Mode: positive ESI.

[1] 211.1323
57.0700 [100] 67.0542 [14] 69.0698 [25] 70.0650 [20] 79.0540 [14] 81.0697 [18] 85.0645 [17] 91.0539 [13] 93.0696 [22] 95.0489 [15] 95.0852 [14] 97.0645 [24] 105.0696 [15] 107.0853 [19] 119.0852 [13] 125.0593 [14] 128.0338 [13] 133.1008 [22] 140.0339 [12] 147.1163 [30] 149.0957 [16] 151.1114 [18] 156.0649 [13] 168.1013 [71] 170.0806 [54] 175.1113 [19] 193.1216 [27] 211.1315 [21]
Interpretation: Precursor loses H2O to 193.1216, 2 H2O to 175.1113, C2H4O2 to 151.1114, CH2O2 + H2O to 147.1163. Low-mass fragments fit 151.1114 C10H15O+, 149.0957 C10H13O+, 147.1163 C11H15+, 133.1008 C10H13+, 125.0593 C7H9O2+, 119.0852 C9H11+, 107.0853 C8H11+, 105.0696 C8H9+, 97.0645 C6H9O+, 95.0852 C7H11+, 95.0489 C6H7O+, 93.0696 C7H9+, 91.0539 C7H7+, 85.0645 C5H9O+, 81.0697 C6H9+, 79.0540 C6H7+, 69.0698 C5H9+, 67.0542 C5H7+, 57.0700 C4H9+. No confident formula. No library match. Eluted at 3.0 min.

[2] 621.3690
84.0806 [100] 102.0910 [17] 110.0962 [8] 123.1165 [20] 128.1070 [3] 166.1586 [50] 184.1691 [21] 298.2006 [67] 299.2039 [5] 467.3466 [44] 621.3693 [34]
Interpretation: Low-mass fragments fit 166.1586 C11H20N+, 123.1165 C9H15+, 110.0962 C7H12N+, 102.0910 C5H12NO+, 84.0806 C5H10N+. Formula candidates: C28H53N4O11+ (score 0.23, explains 83%). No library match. Eluted at 3.0 min.

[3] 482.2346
81.0696 [4] 84.0806 [100](C5H10N+) 85.0839 [3] 110.0962 [9](C7H12N+) 123.1165 [30](C9H15+) 145.0492 [5](C6H9O4+) 166.1586 [56](C11H20N+) 167.1621 [4] 242.1376 [3] 298.2003 [40](C16H28NO4+ (C6H9NaO5 lost)) 299.2044 [4] 328.2108 [87](C17H30NO5+ (C5H7NaO4 lost)) 329.2133 [8] 482.2401 [22](C22H37NNaO9+ (precursor))
Interpretation: Likely formula C22H37NO9 ([M+Na]+, ion C22H37NNaO9+). Another ion of the same compound would help confirm this. Eluted at 3.0 min.

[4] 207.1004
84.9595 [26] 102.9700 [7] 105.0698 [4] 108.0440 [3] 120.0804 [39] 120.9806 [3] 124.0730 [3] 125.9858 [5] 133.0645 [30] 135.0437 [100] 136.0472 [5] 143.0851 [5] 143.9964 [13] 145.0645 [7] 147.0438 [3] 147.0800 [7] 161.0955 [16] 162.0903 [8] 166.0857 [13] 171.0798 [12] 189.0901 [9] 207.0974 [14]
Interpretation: Precursor loses 2 H2O to 171.0798, CH2O2 to 161.0955. No confident formula. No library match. Eluted at 3.0 min.

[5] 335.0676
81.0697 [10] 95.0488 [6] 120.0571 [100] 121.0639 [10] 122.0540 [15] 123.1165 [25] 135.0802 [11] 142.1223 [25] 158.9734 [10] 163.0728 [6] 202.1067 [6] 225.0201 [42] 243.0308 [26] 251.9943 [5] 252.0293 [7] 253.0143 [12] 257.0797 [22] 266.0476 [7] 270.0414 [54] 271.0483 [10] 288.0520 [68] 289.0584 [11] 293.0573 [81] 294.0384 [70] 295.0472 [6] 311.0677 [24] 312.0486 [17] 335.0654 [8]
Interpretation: Precursor loses C2H2O to 293.0573. Low-mass fragments fit 135.0802 C9H11O+, 123.1165 C9H15+, 95.0488 C6H7O+, 81.0697 C6H9+. No confident formula. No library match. Eluted at 3.0 min.

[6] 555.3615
58.0653 [69](C3H8N+) 81.0696 [9](C6H9+) 84.0806 [82](C5H10N+) 102.0912 [4](C5H12NO+) 110.0961 [5](C7H12N+) 115.0386 [5](C5H7O3+) 123.1164 [41](C9H15+) 140.1430 [35](C9H18N+) 159.0647 [14](C7H11O4+) 166.1586 [28](C11H20N+) 202.1069 [10](C9H16NO4+) 216.1225 [64](C10H18NO4+) 242.1386 [4](C12H20NO4+) 298.2004 [54](C16H28NO4+) 299.2037 [4] 341.2426 [6](C18H33N2O4+) 416.2260 [3] 423.3201 [20](C24H43N2O4+ (C5H8O4 lost)) 555.3618 [100](C29H51N2O8+ (precursor))
Interpretation: Likely formula C29H50N2O8 ([M+H]+, ion C29H51N2O8+). Eluted at 3.0 min.

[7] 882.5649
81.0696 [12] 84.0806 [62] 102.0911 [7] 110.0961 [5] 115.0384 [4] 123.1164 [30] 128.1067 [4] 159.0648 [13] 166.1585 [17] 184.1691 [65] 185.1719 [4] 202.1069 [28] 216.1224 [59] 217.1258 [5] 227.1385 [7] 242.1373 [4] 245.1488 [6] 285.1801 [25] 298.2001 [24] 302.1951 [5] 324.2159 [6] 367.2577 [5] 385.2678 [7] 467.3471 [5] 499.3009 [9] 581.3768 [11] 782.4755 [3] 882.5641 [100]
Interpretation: Low-mass fragments fit 166.1585 C11H20N+, 159.0648 C7H11O4+, 128.1067 C7H14NO+, 123.1164 C9H15+, 115.0384 C5H7O3+, 110.0961 C7H12N+, 102.0911 C5H12NO+, 84.0806 C5H10N+, 81.0696 C6H9+. No confident formula. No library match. Eluted at 3.0 min.

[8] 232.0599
162.0544 [100](C9H8NO2+ (C3H2O2 lost)) 163.0581 [4] 171.9968 [3] 189.1022 [4] 205.0850 [3] 214.0074 [3] 232.0597 [48](C12H10NO4+ (precursor))
Interpretation: Best ion formula, uncertain: C12H10NO4+. Another ion of the same compound would help confirm this. Eluted at 3.0 min.

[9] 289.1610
151.0722 [80] 165.0878 [100] 195.0984 [91](C7H11N6O+ (C3H10O3 lost)) 196.1019 [3] 227.1243 [5](C8H15N6O2+ (C2H6O2 lost)) 243.0644 [4] 257.1350 [4] 271.0593 [9]
Interpretation: Ion formula C10H21N6O4+; adduct and structure open. Likely class: Organooxygen compounds. Eluted at 3.1 min.

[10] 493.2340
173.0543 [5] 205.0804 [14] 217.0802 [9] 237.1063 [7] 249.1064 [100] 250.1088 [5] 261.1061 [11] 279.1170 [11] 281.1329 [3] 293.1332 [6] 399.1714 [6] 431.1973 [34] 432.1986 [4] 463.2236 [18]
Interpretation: Precursor loses CH2O to 463.2236. No confident formula. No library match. Eluted at 3.1 min.

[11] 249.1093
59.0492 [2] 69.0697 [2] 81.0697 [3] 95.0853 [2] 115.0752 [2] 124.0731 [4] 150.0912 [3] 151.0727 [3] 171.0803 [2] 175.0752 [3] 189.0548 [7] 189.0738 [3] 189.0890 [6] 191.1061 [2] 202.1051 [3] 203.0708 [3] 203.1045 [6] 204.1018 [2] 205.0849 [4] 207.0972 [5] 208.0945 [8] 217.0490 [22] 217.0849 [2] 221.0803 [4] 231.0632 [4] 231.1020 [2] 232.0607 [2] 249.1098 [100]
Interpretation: Ion formula C12H18NaO4+; adduct and structure open. Another ion of the same compound would help confirm this. Eluted at 3.1 min.

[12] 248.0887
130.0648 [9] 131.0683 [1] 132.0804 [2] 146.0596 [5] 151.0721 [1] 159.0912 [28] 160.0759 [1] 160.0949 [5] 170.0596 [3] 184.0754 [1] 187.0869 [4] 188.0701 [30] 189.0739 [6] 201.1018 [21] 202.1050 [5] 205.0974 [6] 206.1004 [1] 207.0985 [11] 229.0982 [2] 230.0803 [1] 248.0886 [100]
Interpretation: Best ion formula, uncertain: C11H15NNaO4+. A better scan would help confirm this. Eluted at 3.1 min.

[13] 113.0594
67.0542 [6](C5H7+ (CH2O2 lost)) 68.0494 [5] 69.0334 [62](C4H5O+ (C2H4O lost)) 69.0698 [4](C5H9+ (CO2 lost)) 70.0286 [8] 70.0366 [2] 70.0650 [3] 71.0490 [3](C4H7O+ (C2H2O lost)) 72.9370 [4] 79.0540 [4] 90.9475 [2] 95.0488 [4](C6H7O+ (H2O lost)) 96.0077 [4] 96.0805 [9] 113.0593 [100](C6H9O2+ (precursor))
Interpretation: Tentatively (Hydroxyethyl)methacrylate, C=C(C)C(=O)OCCO (C6H10O3, [M+H-H2O]+). Eluted at 3.1 min.
Candidates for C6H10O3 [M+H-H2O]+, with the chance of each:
  (Hydroxyethyl)methacrylate, C=C(C)C(=O)OCCO 0.66
  none of these 0.34

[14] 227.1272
69.0698 [15](C5H9+ (C7H10O4 lost)) 95.0852 [20](C7H11+ (C5H8O4 lost)) 107.0852 [6](C8H11+ (C4H8O4 lost)) 109.0645 [11](C7H9O+ (C5H10O3 lost)) 111.0436 [5](C6H7O2+ (C6H12O2 lost)) 113.0593 [15](C6H9O2+ (C6H10O2 lost)) 121.0644 [5](C8H9O+ (C4H10O3 lost)) 121.1008 [5] 131.0851 [15](C10H11+ (C2H8O4 lost)) 135.0800 [7](C9H11O+ (C3H8O3 lost)) 141.0542 [8](C7H9O3+ (C5H10O lost)) 149.0957 [12](C10H13O+ (C2H6O3 lost)) 150.0909 [78] 151.0943 [17] 153.0541 [8](C8H9O3+ (C4H10O lost)) 159.0800 [12](C11H11O+ (CH8O3 lost)) 163.1112 [9](C11H15O+ (CH2O2 + H2O lost)) 167.1061 [5](C10H15O2+ (C2H4O2 lost)) 168.1012 [7] 173.0957 [5](C12H13O+ (3 H2O lost)) 177.0904 [22](C11H13O2+ (CH6O2 lost)) 180.1010 [6] 181.1217 [34](C11H17O2+ (CH2O2 lost)) 191.1060 [37](C12H15O2+ (2 H2O lost)) 195.1010 [6](C11H15O3+ (CH4O lost)) 209.1166 [62](C12H17O3+ (H2O lost)) 210.1199 [5] 227.1271 [100](C12H19O4+ (precursor))
Interpretation: Likely formula C12H18O4 ([M+H]+, ion C12H19O4+). Eluted at 3.1 min.

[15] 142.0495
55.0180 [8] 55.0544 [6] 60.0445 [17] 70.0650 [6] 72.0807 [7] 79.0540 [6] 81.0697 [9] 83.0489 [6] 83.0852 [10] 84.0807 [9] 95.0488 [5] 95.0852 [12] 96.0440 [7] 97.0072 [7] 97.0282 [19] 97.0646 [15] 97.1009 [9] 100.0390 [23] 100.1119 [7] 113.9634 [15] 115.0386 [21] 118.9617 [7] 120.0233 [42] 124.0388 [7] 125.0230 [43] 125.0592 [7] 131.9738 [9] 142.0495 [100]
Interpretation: Best ion formula, uncertain: C6H8NO3+. A better scan would help confirm this. Eluted at 3.2 min.

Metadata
Species: Alternaria
MS platform: Q Exactive
Time: 3 weeks
Extract: ethyl acetate
Material: fungal culture extract
Method: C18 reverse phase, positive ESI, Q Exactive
Data set: Chemical and Genetic Fungal Diversity
MassIVE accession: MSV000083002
